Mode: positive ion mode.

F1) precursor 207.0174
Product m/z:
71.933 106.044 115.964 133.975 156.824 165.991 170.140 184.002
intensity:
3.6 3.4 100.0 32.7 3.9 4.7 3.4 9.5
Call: Likely inorganic or metal-containing ion. Elutes at 610 s.

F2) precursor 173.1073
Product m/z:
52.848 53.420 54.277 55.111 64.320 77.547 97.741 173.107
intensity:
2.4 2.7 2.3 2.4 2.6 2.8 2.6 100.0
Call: Tentative composition C11H13N2+. A better scan would help confirm this. Elutes at 622 s.

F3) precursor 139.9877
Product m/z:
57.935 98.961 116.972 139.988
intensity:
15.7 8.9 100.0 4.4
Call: Likely inorganic or metal-containing ion. Elutes at 629 s.

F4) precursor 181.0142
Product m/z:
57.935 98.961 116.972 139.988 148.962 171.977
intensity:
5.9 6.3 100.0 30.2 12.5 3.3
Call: Likely inorganic or metal-containing ion. Elutes at 629 s.

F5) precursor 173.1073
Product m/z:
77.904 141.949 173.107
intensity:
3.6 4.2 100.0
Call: Tentative composition C11H13N2+. A better scan would help confirm this. Elutes at 632 s.

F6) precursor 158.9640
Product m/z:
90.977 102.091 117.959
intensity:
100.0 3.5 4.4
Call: Likely inorganic or metal-containing ion. Elutes at 638 s.

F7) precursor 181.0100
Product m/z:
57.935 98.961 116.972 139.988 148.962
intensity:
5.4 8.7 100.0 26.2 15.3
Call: Likely inorganic or metal-containing ion. Elutes at 649 s.

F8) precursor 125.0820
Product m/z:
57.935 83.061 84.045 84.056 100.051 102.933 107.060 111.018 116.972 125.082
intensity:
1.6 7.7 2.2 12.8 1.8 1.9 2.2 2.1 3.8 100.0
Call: Tentative composition C5H9N4+. Elutes at 658 s.
Peaks: m/z 125.082 C5H9N4+ precursor | m/z 84.056 C3H6N3+ loss of C2H3N | m/z 83.061 C4H7N2+ loss of CH2N2

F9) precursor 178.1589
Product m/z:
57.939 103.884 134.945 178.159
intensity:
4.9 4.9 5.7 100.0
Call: Tentative composition C12H20N+. Elutes at 665 s.

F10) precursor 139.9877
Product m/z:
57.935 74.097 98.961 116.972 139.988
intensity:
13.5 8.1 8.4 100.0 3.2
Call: Likely inorganic or metal-containing ion. A better scan would help confirm this. Elutes at 669 s.

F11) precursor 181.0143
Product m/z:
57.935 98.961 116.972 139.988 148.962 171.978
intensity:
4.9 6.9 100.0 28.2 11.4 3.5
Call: Likely inorganic or metal-containing ion. Elutes at 670 s.

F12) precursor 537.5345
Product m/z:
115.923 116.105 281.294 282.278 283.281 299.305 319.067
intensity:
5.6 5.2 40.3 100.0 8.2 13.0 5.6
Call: Tentatively N-[2-(hexadecanoylamino)ethyl]hexadecanamide, CCCCCCCCCCCCCCCC(=O)NCCNC(=O)CCCCCCCCCCCCCCC or a related isomer (C34H68N2O2, [M+H]+). Class: Fatty Acyls. Elutes at 675 s.
Peaks: m/z 299.305 C18H39N2O+ | m/z 282.278 C18H36NO+ | m/z 281.294 C18H37N2+
Chance of each structure for C34H68N2O2 [M+H]+: 0.68 N-[2-(hexadecanoylamino)ethyl]hexadecanamide, CCCCCCCCCCCCCCCC(=O)NCCNC(=O)CCCCCCCCCCCCCCC | 0.32 other

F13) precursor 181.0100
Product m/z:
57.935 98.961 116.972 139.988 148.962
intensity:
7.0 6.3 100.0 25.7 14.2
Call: Likely inorganic or metal-containing ion. Elutes at 694 s.

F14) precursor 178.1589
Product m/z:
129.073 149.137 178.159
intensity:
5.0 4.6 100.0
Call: Tentative composition C12H20N+. A better scan would help confirm this. Elutes at 696 s.

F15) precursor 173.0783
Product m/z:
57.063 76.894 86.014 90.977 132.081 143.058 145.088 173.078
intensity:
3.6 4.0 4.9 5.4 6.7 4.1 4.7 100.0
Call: Likely inorganic or metal-containing ion. A better scan would help confirm this. Elutes at 700 s.

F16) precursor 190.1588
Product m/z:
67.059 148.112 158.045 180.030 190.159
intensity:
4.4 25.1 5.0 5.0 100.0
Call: C13H20N+; most likely C13H19N as [M+H]+. No structure assigned. Elutes at 703 s.
Peaks: m/z 190.159 C13H20N+ precursor | m/z 148.112 C10H14N+ loss of C3H6

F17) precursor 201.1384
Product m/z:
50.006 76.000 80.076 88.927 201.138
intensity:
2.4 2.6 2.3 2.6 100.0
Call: Tentative composition C13H17N2+. A better scan would help confirm this. Elutes at 704 s.

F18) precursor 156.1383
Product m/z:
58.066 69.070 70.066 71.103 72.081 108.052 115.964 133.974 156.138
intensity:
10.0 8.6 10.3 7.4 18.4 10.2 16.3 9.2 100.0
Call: C9H18NO+; most likely C9H17NO as [M+H]+. No structure assigned. Elutes at 705 s.
Peaks: m/z 156.138 C9H18NO+ precursor | m/z 72.081 C4H10N+ loss of C5H8O | m/z 70.066 C4H8N+ loss of C5H10O | m/z 69.070 C5H9+ loss of C4H9NO | m/z 58.066 C3H8N+ loss of C6H10O
Chance of each structure for C9H17NO [M+H]+: 0.11 2-(1-pyrrolidinyl)-3-pentanone, CCC(=O)C(C)N1CCCC1 | 0.08 1-methyl-3-propylpiperidin-4-one, CCCC1CN(C)CCC1=O | 0.07 3-ethenyl-3,6-dimethyl-1,4-oxazepane, C=CC1(C)COCC(C)CN1 | 0.03 1-(1,2-dimethylpiperidin-3-yl)ethanone, CC(=O)C1CCCN(C)C1C | 0.71 other

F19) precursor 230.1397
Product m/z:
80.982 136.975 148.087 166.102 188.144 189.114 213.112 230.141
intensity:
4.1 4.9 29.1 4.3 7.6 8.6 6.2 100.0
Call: Tentative composition C12H16N5+. Elutes at 705 s.
Peaks: m/z 230.141 C12H16N5+ precursor | m/z 189.114 C10H13N4+ loss of C2H3N | m/z 148.087 C8H10N3+ loss of C4H6N2

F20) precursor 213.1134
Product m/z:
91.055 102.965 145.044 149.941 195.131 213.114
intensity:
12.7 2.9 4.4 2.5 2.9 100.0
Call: C12H13N4+; most likely C12H12N4 as [M+H]+. No structure assigned. A better scan would help confirm this. Elutes at 705 s.
Peaks: m/z 213.114 C12H13N4+ precursor | m/z 91.055 C7H7+
Chance of each structure for C12H12N4 [M+H]+: 0.10 5-Amino-1-benzyl-3-methyl-1H-pyrazole-4-carbonitrile, Cc1nn(Cc2ccccc2)c(N)c1C#N | 0.90 other

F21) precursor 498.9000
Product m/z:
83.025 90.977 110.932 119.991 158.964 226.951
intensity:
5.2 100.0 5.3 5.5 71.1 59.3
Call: Reads as salt cluster ion (C7H3O10F6Na6+). Elutes at 706 s.

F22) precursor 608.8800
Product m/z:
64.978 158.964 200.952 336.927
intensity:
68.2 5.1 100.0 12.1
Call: Likely inorganic or metal-containing ion. Elutes at 707 s.

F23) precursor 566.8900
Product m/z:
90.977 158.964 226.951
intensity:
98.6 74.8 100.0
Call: Likely inorganic or metal-containing ion. Elutes at 707 s.

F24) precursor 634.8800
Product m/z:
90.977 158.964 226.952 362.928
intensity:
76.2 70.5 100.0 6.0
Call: Likely inorganic or metal-containing ion. Elutes at 708 s.

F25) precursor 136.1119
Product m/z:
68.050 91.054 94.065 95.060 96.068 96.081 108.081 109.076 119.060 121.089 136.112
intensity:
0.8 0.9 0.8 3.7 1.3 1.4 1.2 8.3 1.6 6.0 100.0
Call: The ion is C9H14N+. Elutes at 709 s.

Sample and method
Source: Rattus
Acquired on: Q Exactive
Preparation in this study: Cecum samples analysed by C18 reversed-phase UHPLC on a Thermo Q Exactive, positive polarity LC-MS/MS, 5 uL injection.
Material: cecum
Method: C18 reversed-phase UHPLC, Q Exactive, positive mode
Study: SEED - Rat Cecum
Accession: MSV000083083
